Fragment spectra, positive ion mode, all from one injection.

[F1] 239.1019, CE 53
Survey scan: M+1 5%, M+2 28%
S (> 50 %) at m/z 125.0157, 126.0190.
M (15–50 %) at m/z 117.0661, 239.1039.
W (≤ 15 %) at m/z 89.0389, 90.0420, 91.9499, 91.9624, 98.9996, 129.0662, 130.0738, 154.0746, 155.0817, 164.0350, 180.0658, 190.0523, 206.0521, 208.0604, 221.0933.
The ion is C13H17ClNO+. What was isolated is the M+1 isotope of that ion. Elutes at 458 s.

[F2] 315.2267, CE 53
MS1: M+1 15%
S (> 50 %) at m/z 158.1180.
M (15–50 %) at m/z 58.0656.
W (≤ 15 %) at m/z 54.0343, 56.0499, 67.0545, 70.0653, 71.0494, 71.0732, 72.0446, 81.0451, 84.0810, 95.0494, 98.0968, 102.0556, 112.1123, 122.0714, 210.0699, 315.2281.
Possibly a dimer of the ion at 158.1180. Ranked ion formulas (unconfirmed): C16H31N2O4+ 0.49. Elutes at 584 s.

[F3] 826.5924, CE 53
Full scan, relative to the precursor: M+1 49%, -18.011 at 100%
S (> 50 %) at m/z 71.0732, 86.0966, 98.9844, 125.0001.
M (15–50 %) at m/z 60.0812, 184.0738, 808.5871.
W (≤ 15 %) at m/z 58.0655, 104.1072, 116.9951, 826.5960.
A weak lead: PC 38:4;O, C46H84NO9P, [M+H]+. Confidence 0.56. Elutes at 501 s.
Assigned peaks: 826.5960 = precursor; 808.5871 = C46H83NO8P+; 184.0738 = C5H15NO4P+; 125.0001 = C2H6O4P+; 104.1072 = C5H14NO+; 98.9844 = H4O4P+; 86.0966 = C5H12N+; 60.0812 = C3H10N+; 58.0655 = C3H8N+

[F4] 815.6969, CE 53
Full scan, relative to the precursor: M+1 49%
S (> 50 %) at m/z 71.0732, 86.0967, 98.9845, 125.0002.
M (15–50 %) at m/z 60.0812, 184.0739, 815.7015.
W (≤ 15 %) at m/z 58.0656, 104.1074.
Probably SM 42:1;O2, C47H95N2O6P, as [M+H]+. Confidence 0.89. Elutes at 541 s.
Assigned peaks: 815.7015 = precursor; 184.0739 = C5H15NO4P+; 125.0002 = C2H6O4P+; 104.1074 = C5H14NO+; 98.9845 = H4O4P+; 86.0967 = C5H12N+; 60.0812 = C3H10N+; 58.0656 = C3H8N+

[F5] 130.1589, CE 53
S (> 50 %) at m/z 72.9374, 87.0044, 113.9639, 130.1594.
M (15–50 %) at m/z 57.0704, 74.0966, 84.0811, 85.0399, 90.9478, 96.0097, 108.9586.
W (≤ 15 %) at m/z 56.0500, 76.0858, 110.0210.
The ion is C8H20N+. This scan alone may not settle the call. Some main peaks are unassigned, so the spectrum may be mixed. The spectrum may be mixed. Elutes at 461 s.

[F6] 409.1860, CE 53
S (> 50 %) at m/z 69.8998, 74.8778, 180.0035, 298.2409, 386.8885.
The ion is C22H25N4O4+. This scan alone may not settle the call. Some main peaks are unassigned, so the spectrum may be mixed. Elutes at 544 s.

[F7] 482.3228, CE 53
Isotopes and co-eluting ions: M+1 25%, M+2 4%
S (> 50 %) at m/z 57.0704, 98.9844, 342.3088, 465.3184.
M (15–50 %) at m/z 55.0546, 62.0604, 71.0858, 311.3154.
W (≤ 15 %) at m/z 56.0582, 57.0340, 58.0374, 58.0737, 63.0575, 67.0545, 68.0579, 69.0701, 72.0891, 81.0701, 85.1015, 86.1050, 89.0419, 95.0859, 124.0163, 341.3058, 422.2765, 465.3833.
The ion is C23H49NO7P+. Class: Glycerophospholipids. Confidence 0.98. Elutes at 481 s.
Assigned peaks: 341.3058 = C21H41O3+; 124.0163 = C2H7NO3P+; 98.9844 = H4O4P+; 95.0859 = C7H11+; 85.1015 = C6H13+; 81.0701 = C6H9+; 71.0858 = C5H11+; 69.0701 = C5H9+; 67.0545 = C5H7+; 62.0604 = C2H8NO+; 57.0704 = C4H9+; 57.0340 = C3H5O+; 55.0546 = C4H7+

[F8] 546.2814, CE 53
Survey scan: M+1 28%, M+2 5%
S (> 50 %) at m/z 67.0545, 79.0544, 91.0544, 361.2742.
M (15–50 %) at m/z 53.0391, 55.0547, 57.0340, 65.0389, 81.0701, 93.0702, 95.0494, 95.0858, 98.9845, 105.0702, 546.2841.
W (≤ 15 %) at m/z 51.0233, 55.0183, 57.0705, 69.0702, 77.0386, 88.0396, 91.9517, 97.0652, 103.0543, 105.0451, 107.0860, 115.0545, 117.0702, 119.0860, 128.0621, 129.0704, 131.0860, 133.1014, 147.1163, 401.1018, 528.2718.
C26H45NO9P+; most likely C26H44NO9P as [M+H]+. No structure assigned. Confidence 0.99. Elutes at 491 s.
Assigned peaks: 546.2841 = precursor; 361.2742 = C23H37O3+; 131.0860 = C10H11+; 129.0704 = C10H9+; 119.0860 = C9H11+; 117.0702 = C9H9+; 115.0545 = C9H7+; 107.0860 = C8H11+; 105.0702 = C8H9+; 103.0543 = C8H7+; 98.9845 = H4O4P+; 95.0858 = C7H11+; 95.0494 = C6H7O+; 93.0702 = C7H9+; 91.0544 = C7H7+; 88.0396 = C3H6NO2+; 81.0701 = C6H9+; 79.0544 = C6H7+; 69.0702 = C5H9+; 67.0545 = C5H7+; 65.0389 = C5H5+; 57.0340 = C3H5O+; 55.0547 = C4H7+; 55.0183 = C3H3O+; 53.0391 = C4H5+; 51.0233 = C4H3+

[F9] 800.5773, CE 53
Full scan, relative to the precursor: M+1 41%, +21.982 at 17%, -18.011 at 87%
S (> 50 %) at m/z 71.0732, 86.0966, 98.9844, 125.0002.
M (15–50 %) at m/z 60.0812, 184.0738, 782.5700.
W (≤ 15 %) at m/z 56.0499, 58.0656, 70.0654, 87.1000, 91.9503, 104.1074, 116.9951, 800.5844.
Best ion formula, uncertain: C44H83NO9P+. Confidence 0.82. Elutes at 508 s.
Assigned peaks: 800.5844 = precursor; 782.5700 = C44H81NO8P+; 184.0738 = C5H15NO4P+; 125.0002 = C2H6O4P+; 104.1074 = C5H14NO+; 98.9844 = H4O4P+; 86.0966 = C5H12N+; 60.0812 = C3H10N+; 58.0656 = C3H8N+; 56.0499 = C3H6N+

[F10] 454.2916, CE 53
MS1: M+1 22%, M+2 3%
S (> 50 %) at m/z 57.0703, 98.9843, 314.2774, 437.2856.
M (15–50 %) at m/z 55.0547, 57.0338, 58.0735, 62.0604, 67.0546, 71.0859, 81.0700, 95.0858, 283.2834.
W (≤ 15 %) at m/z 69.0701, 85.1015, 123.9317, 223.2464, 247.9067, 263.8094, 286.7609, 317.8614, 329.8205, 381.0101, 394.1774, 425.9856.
The ion is C21H45NO7P+. Class: Glycerophospholipids. Confidence 0.97. Elutes at 484 s.
Assigned peaks: 98.9843 = H4O4P+; 95.0858 = C7H11+; 85.1015 = C6H13+; 81.0700 = C6H9+; 71.0859 = C5H11+; 69.0701 = C5H9+; 67.0546 = C5H7+; 62.0604 = C2H8NO+; 57.0703 = C4H9+; 57.0338 = C3H5O+; 55.0547 = C4H7+

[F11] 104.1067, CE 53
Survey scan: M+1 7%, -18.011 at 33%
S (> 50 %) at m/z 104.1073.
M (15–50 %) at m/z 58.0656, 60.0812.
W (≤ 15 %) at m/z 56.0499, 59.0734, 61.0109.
[M]+ of C5H14NO; a weak lead is Choline, C[N+](C)(C)CCO or something close to it. Confidence 0.62. Elutes at 584 s.
Candidates for C5H14NO [M]+, with the chance of each: Choline, C[N+](C)(C)CCO, p=47%; something else, p=53%
Assigned peaks: 104.1073 = precursor; 60.0812 = C3H10N+; 58.0656 = C3H8N+

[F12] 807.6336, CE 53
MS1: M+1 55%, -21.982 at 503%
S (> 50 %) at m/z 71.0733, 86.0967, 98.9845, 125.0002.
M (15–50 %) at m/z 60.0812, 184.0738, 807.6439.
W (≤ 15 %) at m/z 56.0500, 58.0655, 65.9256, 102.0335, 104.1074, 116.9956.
Best ion formula, uncertain: C45H89N2NaO6P+. Another ion of the same compound would help confirm this. Confidence 0.88. Elutes at 531 s.
Assigned peaks: 807.6439 = precursor; 104.1074 = C5H14NO+; 86.0967 = C5H12N+; 60.0812 = C3H10N+; 58.0655 = C3H8N+; 56.0500 = C3H6N+

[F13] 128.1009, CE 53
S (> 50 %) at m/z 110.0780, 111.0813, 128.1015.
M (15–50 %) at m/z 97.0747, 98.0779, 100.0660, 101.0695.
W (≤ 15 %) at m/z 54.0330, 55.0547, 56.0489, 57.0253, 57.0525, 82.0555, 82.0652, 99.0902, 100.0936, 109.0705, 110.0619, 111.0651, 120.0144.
Not annotated. Elutes at 508 s.

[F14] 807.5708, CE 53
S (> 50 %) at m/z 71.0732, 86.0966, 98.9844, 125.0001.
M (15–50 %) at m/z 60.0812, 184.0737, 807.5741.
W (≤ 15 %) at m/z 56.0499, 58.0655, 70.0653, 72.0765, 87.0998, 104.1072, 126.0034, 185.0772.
Probably PC 38:6, C46H80NO8P, as [M+H]+. What was isolated is the M+1 isotope of that ion. Confidence 0.87. Elutes at 495 s.

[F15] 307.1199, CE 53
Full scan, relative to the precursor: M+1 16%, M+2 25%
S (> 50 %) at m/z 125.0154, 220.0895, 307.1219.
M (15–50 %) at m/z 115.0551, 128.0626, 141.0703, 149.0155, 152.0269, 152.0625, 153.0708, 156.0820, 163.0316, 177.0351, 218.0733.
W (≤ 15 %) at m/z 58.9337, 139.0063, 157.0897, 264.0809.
Ranked ion formulas (unconfirmed): C16H20ClN2O2+ 0.66; C15H20N2O3P+ 0.09. The first would be C16H19ClN2O2 as [M+H]+. If C16H20ClN2O2+: assigned ions: 220.0895 C13H15ClN+, 218.0733 C13H13ClN+, 163.0316 C10H8Cl+, 156.0820 C11H10N+, 153.0708 C12H9+, 152.0269 C8H7ClN+, 149.0155 C9H6Cl+, 141.0703 C11H9+, 139.0063 C6H4ClN2+, 125.0154 C7H6Cl+, 115.0551 C9H7+. Elutes at 458 s.

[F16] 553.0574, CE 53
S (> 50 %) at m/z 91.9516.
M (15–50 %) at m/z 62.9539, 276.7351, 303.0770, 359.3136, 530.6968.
Likely inorganic or metal-containing ion. Confidence 0.65. Elutes at 594 s.

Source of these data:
Species: Rattus norvegicus
MS platform: Thermo Q Exactive Orbitrap
Study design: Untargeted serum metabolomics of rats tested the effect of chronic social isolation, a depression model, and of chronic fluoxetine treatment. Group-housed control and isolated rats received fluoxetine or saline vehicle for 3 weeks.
Time: 3 weeks treatment
Material: serum
Treatment: fluoxetine
Health: control (group housed)
Dose: 15 mg/kg/day
Title: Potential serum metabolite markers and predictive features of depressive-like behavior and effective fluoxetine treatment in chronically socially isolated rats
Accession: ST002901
